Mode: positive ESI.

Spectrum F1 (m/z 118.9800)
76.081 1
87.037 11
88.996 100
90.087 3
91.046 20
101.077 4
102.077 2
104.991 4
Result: Reads as inorganic or metal-containing ion. This scan alone may not settle the call. RT = 10.2 min

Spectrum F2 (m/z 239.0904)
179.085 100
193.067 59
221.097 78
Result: Ion formula probably C12H15O5+. This scan alone may not settle the call. Much of the strong signal is not assigned to this ion. RT = 10.2 min

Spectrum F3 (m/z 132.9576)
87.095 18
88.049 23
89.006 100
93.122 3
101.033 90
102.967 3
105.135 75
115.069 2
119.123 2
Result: Reads as inorganic or metal-containing ion. This scan alone may not settle the call. RT = 10.2 min

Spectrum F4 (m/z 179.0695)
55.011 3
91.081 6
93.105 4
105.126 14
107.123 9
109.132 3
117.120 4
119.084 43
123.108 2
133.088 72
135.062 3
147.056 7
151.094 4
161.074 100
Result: Ion formula probably C10H11O3+. This scan alone may not settle the call. Much of the strong signal is not assigned to this ion. RT = 10.2 min

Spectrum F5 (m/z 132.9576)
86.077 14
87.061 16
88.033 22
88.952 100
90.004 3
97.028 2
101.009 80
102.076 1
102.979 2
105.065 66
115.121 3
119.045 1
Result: Reads as inorganic or metal-containing ion. This scan alone may not settle the call. RT = 10.2 min

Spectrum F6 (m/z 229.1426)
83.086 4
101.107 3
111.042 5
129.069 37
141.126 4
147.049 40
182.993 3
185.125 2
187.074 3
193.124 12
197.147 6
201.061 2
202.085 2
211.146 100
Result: Ion formula probably C12H21O4+. This scan alone may not settle the call. Much of the strong signal is not assigned to this ion. RT = 10.2 min

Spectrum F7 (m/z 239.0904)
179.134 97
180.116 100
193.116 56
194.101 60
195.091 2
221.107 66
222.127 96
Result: Ion formula probably C12H15O5+. This scan alone may not settle the call. Much of the strong signal is not assigned to this ion. RT = 10.2 min

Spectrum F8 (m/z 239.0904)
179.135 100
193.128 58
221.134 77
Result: Ion formula probably C12H15O5+. This scan alone may not settle the call. Much of the strong signal is not assigned to this ion. RT = 10.2 min

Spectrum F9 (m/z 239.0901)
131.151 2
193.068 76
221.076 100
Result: Ion formula probably C12H15O5+. This scan alone may not settle the call. RT = 10.2 min

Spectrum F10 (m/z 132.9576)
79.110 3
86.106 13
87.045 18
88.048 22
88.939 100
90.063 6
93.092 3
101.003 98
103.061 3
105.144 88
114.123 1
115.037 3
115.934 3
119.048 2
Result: Reads as inorganic or metal-containing ion. This scan alone may not settle the call. RT = 10.2 min

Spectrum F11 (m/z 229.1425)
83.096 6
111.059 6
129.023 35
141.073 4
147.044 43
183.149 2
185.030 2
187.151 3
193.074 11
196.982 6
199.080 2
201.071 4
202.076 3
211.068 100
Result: Ion formula probably C12H21O4+. This scan alone may not settle the call. Much of the strong signal is not assigned to this ion. RT = 10.2 min

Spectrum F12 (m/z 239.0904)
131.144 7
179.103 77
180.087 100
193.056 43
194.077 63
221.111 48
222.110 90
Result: Ion formula probably C12H15O5+. This scan alone may not settle the call. Much of the strong signal is not assigned to this ion. RT = 10.2 min

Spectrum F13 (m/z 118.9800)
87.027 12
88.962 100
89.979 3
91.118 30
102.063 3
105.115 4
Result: Reads as inorganic or metal-containing ion. This scan alone may not settle the call. RT = 10.2 min

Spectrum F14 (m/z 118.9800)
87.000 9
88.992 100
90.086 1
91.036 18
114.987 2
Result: Reads as inorganic or metal-containing ion. This scan alone may not settle the call. RT = 10.2 min

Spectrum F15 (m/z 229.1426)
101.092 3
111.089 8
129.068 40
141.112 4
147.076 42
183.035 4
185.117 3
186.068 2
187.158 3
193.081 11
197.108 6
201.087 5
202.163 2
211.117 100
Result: Ion formula probably C12H21O4+. This scan alone may not settle the call. Much of the strong signal is not assigned to this ion. RT = 10.2 min

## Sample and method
Source: Homo sapiens
Mass spectrometer: LTQ Orbitrap Velos (Thermo Scientific)
Material: maternal plasma
Study: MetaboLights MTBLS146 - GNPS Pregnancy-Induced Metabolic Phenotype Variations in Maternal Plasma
